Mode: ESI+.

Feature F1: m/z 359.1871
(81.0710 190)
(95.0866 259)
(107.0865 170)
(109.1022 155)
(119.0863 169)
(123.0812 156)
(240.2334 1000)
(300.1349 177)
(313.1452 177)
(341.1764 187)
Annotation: Ion C21H27O5+, likely [M+H]+ of C21H26O5; structure open. (p = 0.86). RT 444 s.
Peaks:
  81.0710 C6H9+
  95.0866 C7H11+
  107.0865 C8H11+
  109.1022 C8H13+
  119.0863 C9H11+
  313.1452 C19H21O4+
  341.1764 C21H25O4+

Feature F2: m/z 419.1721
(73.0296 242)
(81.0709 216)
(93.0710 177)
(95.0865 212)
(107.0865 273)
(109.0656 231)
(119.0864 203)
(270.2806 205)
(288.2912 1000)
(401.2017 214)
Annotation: Ion C22H27O8+, likely [M+H]+ of C22H26O8; structure open. (p = 0.83). RT 444 s.
Peaks:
  73.0296 C3H5O2+
  81.0709 C6H9+
  93.0710 C7H9+
  95.0865 C7H11+
  107.0865 C8H11+
  109.0656 C7H9O+
  119.0864 C9H11+

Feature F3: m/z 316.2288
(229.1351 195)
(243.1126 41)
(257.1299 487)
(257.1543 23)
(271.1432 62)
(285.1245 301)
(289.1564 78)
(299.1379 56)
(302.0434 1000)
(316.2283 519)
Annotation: Ion formula probably C20H30NO2+. Some main peaks are unassigned, so the spectrum may be mixed. RT 445 s.

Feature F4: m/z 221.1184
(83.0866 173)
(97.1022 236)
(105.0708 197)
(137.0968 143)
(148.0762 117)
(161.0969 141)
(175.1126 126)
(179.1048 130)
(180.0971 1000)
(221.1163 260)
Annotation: The ion is C13H17O3+. RT 445 s.

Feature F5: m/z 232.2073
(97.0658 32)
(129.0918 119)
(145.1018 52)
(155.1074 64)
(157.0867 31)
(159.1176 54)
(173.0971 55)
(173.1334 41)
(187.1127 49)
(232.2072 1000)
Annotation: Ion formula probably C16H26N+. RT 448 s.

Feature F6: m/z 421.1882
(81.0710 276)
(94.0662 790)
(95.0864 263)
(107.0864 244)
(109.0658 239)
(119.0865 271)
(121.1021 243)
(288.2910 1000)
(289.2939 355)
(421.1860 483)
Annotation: Ion C22H29O8+, likely [M+H]+ of C22H28O8; structure open. (p = 0.84). RT 450 s.
Peaks:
  81.0710 C6H9+
  95.0864 C7H11+
  107.0864 C8H11+
  109.0658 C7H9O+
  119.0865 C9H11+
  421.1860 precursor

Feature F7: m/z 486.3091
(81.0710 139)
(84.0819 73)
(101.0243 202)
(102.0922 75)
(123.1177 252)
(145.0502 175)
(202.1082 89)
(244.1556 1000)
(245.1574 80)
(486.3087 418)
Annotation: Ion formula probably C25H44NO8+. (p = 0.73). RT 451 s.
Structure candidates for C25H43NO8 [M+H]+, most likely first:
  CC(C)OC(=O)CCC(=O)OCCN1C(C)(C)CC(OC(=O)CCC(=O)OC(C)C)CC1(C)C (in silico) 11%
  something else 89%
Peaks:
  81.0710 C6H9+
  84.0819 C5H10N+
  101.0243 C4H5O3+
  102.0922 C5H12NO+
  123.1177 C9H15+
  145.0502 C6H9O4+
  202.1082 C9H16NO4+
  244.1556 C12H22NO4+
  486.3087 precursor

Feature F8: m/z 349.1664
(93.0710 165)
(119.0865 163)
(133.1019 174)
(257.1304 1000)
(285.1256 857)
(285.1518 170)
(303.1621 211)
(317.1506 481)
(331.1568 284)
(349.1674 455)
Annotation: Ion C19H25O6+, likely [M+H]+ of C19H24O6; structure open. (p = 0.74). RT 453 s.
Peaks:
  93.0710 C7H9+
  119.0865 C9H11+
  285.1518 C18H21O3+
  303.1621 C18H23O4+
  331.1568 C19H23O5+
  349.1674 precursor

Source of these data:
Listed for the study as a whole: Synechococcus, environmental samples
Acquired on: Q Exactive
Method: Pos mode, MS2
Title: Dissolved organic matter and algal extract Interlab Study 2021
